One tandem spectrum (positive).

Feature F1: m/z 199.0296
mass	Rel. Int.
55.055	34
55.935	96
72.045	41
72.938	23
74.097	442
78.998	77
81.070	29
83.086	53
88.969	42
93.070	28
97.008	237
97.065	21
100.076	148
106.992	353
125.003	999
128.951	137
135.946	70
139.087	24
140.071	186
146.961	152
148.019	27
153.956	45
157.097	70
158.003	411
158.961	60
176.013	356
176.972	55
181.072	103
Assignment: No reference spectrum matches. No confident formula. Retention time: 4.8 min.

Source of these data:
Species: Homo sapiens
Study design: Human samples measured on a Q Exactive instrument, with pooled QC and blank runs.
Method: Q Exactive
Project: data grenoble-08-06-2020-blabla
Repository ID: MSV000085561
